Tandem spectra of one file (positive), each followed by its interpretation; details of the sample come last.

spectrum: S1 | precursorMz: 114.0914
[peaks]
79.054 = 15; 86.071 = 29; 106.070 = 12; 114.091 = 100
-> Ion formula C6H12NO+; adduct and structure open. Elutes at 703 s.

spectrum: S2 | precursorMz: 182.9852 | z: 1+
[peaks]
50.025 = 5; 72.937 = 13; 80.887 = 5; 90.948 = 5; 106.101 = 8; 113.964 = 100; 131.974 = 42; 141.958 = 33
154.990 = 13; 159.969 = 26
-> Reads as inorganic or metal-containing ion. Confidence 0.80. Elutes at 704 s.

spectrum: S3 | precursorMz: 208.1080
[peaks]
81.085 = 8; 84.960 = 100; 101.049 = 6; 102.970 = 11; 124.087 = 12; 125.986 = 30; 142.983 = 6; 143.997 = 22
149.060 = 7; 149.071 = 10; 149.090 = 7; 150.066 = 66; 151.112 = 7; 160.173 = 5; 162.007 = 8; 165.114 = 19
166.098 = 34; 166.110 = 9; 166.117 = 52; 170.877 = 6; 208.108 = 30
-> Ion C10H14N3O2+, likely [M+H]+ of C10H13N3O2; structure open. Much of the strong signal is not assigned to this ion. Elutes at 705 s.

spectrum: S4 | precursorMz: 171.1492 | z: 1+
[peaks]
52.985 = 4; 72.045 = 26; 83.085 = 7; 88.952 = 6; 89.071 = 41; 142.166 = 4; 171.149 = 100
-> Tentatively 3-Cyclohexyl-1,1-dimethylurea, CN(C)C(=O)NC1CCCCC1 or a related isomer (C9H18N2O, [M+H]+). Confidence 0.57. Elutes at 708 s.
Ranked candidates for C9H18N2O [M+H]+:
3-Cyclohexyl-1,1-dimethylurea, CN(C)C(=O)NC1CCCCC1 (0.33)
none of these (0.67)
Annotated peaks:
72.045: C3H6NO+
83.085: C6H11+
89.071: C3H9N2O+
171.149: precursor

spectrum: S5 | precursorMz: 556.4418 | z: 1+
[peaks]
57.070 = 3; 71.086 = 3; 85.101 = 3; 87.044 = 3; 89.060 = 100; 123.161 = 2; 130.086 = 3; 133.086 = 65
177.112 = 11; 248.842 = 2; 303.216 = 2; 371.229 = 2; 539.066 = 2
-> Tentatively Octaethylene glycol monododecyl ether, CCCCCCCCCCCCOCCOCCOCCOCCOCCOCCOCCOCCO or a related isomer (C28H58O9, [M+NH4]+). Likely class: Organooxygen compounds. Confidence 0.52. Elutes at 714 s.
Ranked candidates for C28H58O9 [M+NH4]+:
Octaethylene glycol monododecyl ether, CCCCCCCCCCCCOCCOCCOCCOCCOCCOCCOCCOCCO (0.41)
none of these (0.59)
Annotated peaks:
89.060: C4H9O2+
133.086: C6H13O3+
177.112: C8H17O4+

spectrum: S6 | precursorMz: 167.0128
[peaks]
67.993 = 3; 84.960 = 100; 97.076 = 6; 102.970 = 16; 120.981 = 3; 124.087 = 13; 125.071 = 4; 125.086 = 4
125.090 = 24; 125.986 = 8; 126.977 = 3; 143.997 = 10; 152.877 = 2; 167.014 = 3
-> Reads as inorganic or metal-containing ion. Confidence 0.80. Elutes at 723 s.

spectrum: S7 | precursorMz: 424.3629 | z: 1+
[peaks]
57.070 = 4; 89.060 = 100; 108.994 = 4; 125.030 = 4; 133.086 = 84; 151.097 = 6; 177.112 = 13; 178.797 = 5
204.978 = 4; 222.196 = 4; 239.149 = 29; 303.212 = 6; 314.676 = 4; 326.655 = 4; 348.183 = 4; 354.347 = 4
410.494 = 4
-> [M+NH4]+ of C22H46O6; probably Laureth-5, CCCCCCCCCCCCOCCOCCOCCOCCOCCO or a near isomer. Likely class: Organooxygen compounds. Confidence 0.76. Elutes at 724 s.
Ranked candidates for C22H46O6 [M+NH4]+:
Laureth-5, CCCCCCCCCCCCOCCOCCOCCOCCOCCO (0.24)
CCCCCCCCCCC(C)OCCOCCOCCOCCOCCO (0.17)
CCCCCCCCCC(CC)OCCOCCOCCOCCOCCO (0.09)
CCCCCCCC(CCCC)OCCOCCOCCOCCOCCO (0.04)
none of these (0.46)
Annotated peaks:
151.097: C6H15O4+
239.149: C10H23O6+

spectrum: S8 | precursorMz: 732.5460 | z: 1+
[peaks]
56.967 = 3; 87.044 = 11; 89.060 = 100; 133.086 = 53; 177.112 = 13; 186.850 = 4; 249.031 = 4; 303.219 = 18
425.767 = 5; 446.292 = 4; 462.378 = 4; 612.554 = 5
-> Tentatively CCCCCCCCCCCCOCCOCCOCCOCCOCCOCCOCCOCCOCCOCCOCCOCCO or a related isomer (C36H74O13, [M+NH4]+). Likely class: Organooxygen compounds. Confidence 0.52. Elutes at 728 s.
Ranked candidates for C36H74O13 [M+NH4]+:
CCCCCCCCCCCCOCCOCCOCCOCCOCCOCCOCCOCCOCCOCCOCCOCCO (0.36)
CCCCCCCCCCCCC(O)COCCOCCOCCOCCOCCOCCOCCOCCOCCOCCOCCO (0.03)
none of these (0.61)
Annotated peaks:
87.044: C4H7O2+
89.060: C4H9O2+
133.086: C6H13O3+
177.112: C8H17O4+
303.219: C19H29NO2+•

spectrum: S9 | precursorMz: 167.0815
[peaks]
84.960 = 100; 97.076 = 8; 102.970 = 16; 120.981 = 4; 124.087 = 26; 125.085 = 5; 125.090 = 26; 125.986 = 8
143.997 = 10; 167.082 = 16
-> Small ions: 97.076 C5H9N2+. Formula: undetermined. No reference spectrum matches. Elutes at 729 s.

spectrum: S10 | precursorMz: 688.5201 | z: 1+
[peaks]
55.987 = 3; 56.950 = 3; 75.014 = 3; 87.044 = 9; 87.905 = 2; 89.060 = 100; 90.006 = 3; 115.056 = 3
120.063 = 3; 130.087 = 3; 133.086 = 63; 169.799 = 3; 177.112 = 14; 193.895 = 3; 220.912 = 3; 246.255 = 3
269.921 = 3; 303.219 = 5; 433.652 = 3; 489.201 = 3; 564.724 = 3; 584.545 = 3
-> Ion C34H74NO12+, likely [M+NH4]+ of C34H70O12; structure open. Likely class: Organooxygen compounds. Confidence 0.85. Elutes at 729 s.
Ranked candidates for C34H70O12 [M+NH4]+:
CCCCCCCCCCCCOCCOCCOCCOCCOCCOCCOCCOCCOCCOCCOCCO (0.18)
CCCCCCCCCCC(C)OCCOCCOCCOCCOCCOCCOCCOCCOCCOCCOCCO (in silico) (0.04)
none of these (0.78)
Annotated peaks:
87.044: C4H7O2+
89.060: C4H9O2+
133.086: C6H13O3+
177.112: C8H17O4+

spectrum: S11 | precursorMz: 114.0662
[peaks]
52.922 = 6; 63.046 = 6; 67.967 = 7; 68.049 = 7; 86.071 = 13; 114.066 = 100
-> Ion C4H8N3O+, likely [M+H]+ of C4H7N3O; structure open. Elutes at 730 s.

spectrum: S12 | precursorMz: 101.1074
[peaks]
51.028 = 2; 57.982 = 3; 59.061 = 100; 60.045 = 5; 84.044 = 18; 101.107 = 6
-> [M+H]+ of C5H12N2; best candidate, uncertain: cyclopentylhydrazine, NNC1CCCC1. Confidence 0.51. Elutes at 733 s.
Ranked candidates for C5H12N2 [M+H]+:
cyclopentylhydrazine, NNC1CCCC1 (0.51)
none of these (0.49)
Annotated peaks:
59.061: C2H7N2+
101.107: precursor

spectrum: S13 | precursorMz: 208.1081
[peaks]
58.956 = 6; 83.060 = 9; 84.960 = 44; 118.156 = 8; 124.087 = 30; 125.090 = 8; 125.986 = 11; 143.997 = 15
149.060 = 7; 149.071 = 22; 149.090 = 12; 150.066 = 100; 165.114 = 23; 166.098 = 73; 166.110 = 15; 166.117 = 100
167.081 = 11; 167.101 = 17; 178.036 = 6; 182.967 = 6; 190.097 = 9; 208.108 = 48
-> Ion C10H14N3O2+, likely [M+H]+ of C10H13N3O2; structure open. Confidence 0.74. Elutes at 734 s.
Ranked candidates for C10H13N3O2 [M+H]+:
N-(3,4-diaminophenyl)-3-oxobutanamide, CC(=O)CC(=O)Nc1ccc(N)c(N)c1 (0.15)
N-(3-acetamido-5-aminophenyl)acetamide, CC(=O)Nc1cc(N)cc(NC(C)=O)c1 (0.05)
none of these (0.80)
Annotated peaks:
83.060: C4H7N2+
124.087: C6H10N3+
149.060: C9H9O2+
149.071: C8H9N2O+
150.066: C7H8N3O+
166.098: C8H12N3O+
166.110: C9H14N2O+•
167.081: C8H11N2O2+
190.097: C10H12N3O+
208.108: precursor

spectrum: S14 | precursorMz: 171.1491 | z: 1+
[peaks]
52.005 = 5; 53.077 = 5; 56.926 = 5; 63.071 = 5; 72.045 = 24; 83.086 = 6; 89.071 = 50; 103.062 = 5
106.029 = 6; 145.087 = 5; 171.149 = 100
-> Tentatively 3-Cyclohexyl-1,1-dimethylurea, CN(C)C(=O)NC1CCCCC1 or a related isomer (C9H18N2O, [M+H]+). Confidence 0.55. Elutes at 737 s.
Ranked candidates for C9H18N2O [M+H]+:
3-Cyclohexyl-1,1-dimethylurea, CN(C)C(=O)NC1CCCCC1 (0.32)
none of these (0.68)
Annotated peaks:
72.045: C3H6NO+
83.086: C6H11+
89.071: C3H9N2O+
171.149: precursor

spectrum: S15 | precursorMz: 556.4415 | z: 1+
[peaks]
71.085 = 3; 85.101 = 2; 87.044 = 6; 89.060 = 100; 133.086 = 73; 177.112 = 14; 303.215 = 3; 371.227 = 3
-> Tentatively Octaethylene glycol monododecyl ether, CCCCCCCCCCCCOCCOCCOCCOCCOCCOCCOCCOCCO or a related isomer (C28H58O9, [M+NH4]+). Likely class: Organooxygen compounds. Confidence 0.52. Elutes at 742 s.
Ranked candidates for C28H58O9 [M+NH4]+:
Octaethylene glycol monododecyl ether, CCCCCCCCCCCCOCCOCCOCCOCCOCCOCCOCCOCCO (0.41)
none of these (0.59)
Annotated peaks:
87.044: C4H7O2+
89.060: C4H9O2+
133.086: C6H13O3+
177.112: C8H17O4+

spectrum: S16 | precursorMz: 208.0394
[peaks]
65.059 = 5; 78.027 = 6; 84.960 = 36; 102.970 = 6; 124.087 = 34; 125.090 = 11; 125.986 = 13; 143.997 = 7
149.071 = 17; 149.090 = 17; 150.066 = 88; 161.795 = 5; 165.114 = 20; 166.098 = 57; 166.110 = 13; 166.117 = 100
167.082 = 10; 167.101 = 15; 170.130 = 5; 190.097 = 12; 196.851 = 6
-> Formula: undetermined. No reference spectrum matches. Elutes at 744 s.

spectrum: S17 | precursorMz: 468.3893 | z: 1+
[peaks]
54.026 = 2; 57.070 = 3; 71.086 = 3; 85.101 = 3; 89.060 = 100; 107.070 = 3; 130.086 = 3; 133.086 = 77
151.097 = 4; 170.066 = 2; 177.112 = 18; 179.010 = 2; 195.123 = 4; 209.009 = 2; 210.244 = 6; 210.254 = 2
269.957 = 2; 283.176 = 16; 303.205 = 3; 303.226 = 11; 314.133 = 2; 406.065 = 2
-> Ion C24H54NO7+, likely [M+NH4]+ of C24H50O7; structure open. Likely class: Organooxygen compounds. Confidence 0.81. Elutes at 746 s.
Ranked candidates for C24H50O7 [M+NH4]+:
Hexaethylene glycol monododecyl ether, CCCCCCCCCCCCOCCOCCOCCOCCOCCOCCO (0.20)
CCCCCCCCCCC(C)OCCOCCOCCOCCOCCOCCO (in silico) (0.05)
none of these (0.75)
Annotated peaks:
283.176: C12H27O7+

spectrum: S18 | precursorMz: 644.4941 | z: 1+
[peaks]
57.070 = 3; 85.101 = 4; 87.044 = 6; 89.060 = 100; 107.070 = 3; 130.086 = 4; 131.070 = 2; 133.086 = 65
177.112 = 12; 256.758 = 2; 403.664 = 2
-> Ion C32H70NO11+, likely [M+NH4]+ of C32H66O11; structure open. Likely class: Organooxygen compounds. Confidence 0.87. Elutes at 755 s.
Ranked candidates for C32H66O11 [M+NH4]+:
CCCCCCCCCCCCOCCOCCOCCOCCOCCOCCOCCOCCOCCOCCO (0.20)
CC(C)CC(C)CC(CC(C)C)OCCOCCOCCOCCOCCOCCOCCOCCOCCOCCO (0.06)
CCCCCCCCCCC(C)OCCOCCOCCOCCOCCOCCOCCOCCOCCOCCO (in silico) (0.04)
none of these (0.70)
Annotated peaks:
87.044: C4H7O2+
89.060: C4H9O2+
133.086: C6H13O3+
177.112: C8H17O4+

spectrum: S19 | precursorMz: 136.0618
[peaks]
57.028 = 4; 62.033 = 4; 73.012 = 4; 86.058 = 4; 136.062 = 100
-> Tentative composition C5H6N5+. Elutes at 756 s.

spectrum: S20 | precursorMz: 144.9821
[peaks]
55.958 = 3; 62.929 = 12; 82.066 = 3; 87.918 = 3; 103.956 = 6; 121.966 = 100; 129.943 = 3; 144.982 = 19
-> Reads as inorganic or metal-containing ion. Confidence 0.80. Elutes at 758 s.

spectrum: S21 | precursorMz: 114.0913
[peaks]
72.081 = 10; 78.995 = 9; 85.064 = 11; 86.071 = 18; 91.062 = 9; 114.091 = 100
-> Ion formula C6H12NO+; adduct and structure open. Elutes at 761 s.

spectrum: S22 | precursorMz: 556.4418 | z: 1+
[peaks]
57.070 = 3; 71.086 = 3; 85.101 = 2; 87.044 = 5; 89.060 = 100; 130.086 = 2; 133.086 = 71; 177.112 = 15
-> Tentatively Octaethylene glycol monododecyl ether, CCCCCCCCCCCCOCCOCCOCCOCCOCCOCCOCCOCCO or a related isomer (C28H58O9, [M+NH4]+). Likely class: Organooxygen compounds. Confidence 0.53. Elutes at 771 s.
Ranked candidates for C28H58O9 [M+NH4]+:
Octaethylene glycol monododecyl ether, CCCCCCCCCCCCOCCOCCOCCOCCOCCOCCOCCOCCO (0.41)
none of these (0.59)
Annotated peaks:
87.044: C4H7O2+
89.060: C4H9O2+
133.086: C6H13O3+
177.112: C8H17O4+

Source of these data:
Organism: Komagataella phaffii
MS platform: Q Exactive HF
Preparation in this study: HILIC separation on ACQUITY UPLC BEH Amide column (2.1x100 mm, 1.7 um); A: water, 10 mM ammonium formate, 0.1% formic acid; B: 80% acetonitrile, same additives; Q Exactive HF, data-dependent MS/MS.
Method: HILIC BEH Amide, positive mode, ddMS2, Q Exactive HF
Carbon isotope: 12C (unlabelled)
Project: Komagataella phaffii metabolites BEH Amide 10mM HCOONH4 15min
Accession: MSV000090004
